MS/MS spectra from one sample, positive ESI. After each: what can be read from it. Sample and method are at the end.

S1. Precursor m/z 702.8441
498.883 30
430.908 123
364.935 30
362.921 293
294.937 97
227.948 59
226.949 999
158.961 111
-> Reads as salt cluster ion (C7H14O21P2Na9+). (p = 0.82). RT = 754 s

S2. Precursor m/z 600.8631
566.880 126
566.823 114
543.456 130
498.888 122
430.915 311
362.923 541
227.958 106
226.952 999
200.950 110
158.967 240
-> Reads as inorganic or metal-containing ion. This scan alone may not settle the call. (p = 0.75). RT = 780 s

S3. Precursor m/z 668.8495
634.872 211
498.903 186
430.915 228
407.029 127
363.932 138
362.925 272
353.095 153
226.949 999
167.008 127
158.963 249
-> Reads as inorganic or metal-containing ion. This scan alone may not settle the call. (p = 0.76). RT = 759 s

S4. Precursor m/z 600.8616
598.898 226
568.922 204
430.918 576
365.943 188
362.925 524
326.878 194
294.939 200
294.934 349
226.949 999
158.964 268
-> Reads as inorganic or metal-containing ion. This scan alone may not settle the call. (p = 0.69). RT = 759 s

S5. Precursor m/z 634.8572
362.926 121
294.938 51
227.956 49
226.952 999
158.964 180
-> Reads as inorganic or metal-containing ion. (p = 0.80). RT = 787 s

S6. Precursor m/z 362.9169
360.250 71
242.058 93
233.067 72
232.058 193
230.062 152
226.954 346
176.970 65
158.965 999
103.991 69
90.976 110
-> Reads as inorganic or metal-containing ion. This scan alone may not settle the call. (p = 0.59). RT = 785 s

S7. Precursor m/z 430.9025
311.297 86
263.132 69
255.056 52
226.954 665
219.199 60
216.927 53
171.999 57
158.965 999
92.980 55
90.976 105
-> Reads as inorganic or metal-containing ion. (p = 0.80). RT = 781 s

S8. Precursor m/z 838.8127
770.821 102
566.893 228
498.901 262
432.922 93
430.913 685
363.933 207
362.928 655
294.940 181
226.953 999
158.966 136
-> Reads as salt cluster ion (C9H11N2O25Na11K+). (p = 0.71). RT = 764 s

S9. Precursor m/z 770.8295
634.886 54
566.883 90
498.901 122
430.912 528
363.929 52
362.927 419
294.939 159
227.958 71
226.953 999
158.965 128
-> Reads as salt cluster ion (C8H13O23S2Na10+). (p = 0.84). RT = 788 s

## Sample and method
Species: Acropora yongei
Acquired on: maXis
Sample: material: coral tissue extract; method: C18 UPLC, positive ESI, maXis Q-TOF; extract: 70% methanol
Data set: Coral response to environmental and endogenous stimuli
Tags: coral, bleaching, growth, ontogeny
